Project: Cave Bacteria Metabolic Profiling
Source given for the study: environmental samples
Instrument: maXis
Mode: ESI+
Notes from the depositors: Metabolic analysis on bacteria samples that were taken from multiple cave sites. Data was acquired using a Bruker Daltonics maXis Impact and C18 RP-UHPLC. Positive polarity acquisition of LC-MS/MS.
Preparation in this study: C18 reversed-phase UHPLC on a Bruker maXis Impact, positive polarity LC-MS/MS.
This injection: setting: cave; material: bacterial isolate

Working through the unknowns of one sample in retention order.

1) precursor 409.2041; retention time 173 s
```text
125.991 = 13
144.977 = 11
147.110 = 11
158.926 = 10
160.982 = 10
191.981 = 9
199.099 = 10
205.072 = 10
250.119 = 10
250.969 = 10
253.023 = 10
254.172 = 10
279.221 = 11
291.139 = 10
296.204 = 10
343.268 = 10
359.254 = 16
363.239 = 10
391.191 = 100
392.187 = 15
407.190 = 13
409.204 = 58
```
Losses from the precursor: H2O to 391.191. Candidate ion formulas, none certain: C17H30N4NaO6+, score 0.10. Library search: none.

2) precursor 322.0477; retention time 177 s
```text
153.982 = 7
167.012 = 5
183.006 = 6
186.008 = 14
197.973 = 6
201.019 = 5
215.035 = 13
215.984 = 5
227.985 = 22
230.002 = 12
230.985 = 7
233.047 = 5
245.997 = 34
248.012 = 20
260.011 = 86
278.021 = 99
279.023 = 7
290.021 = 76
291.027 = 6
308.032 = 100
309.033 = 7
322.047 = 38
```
Losses from the precursor: CH4O to 290.021. Candidate ion formulas, none certain: C13H12N3O5S+, score 0.16. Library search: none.

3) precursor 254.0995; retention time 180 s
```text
87.015 = 15
87.043 = 100 (C4H7O2+)
100.075 = 10 (C5H10NO+)
101.057 = 11
112.073 = 30 (C4H11NNaO+)
115.966 = 9
120.095 = 10
120.904 = 10
123.113 = 8
140.016 = 9
141.022 = 12
165.825 = 10
172.097 = 57 (C8H14NO3+)
173.101 = 13
182.908 = 11
186.111 = 8
194.950 = 8
196.923 = 8
204.981 = 9
231.092 = 9
233.917 = 9
238.124 = 10
```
Tentative composition C10H17NNaO5+.
Candidates for C10H17NO5 [M+Na]+, with the chance of each: 2-[acetyl(2-acetyloxyethyl)amino]ethyl acetate, CC(=O)OCCN(CCOC(C)=O)C(C)=O: 38%; something else: 62%
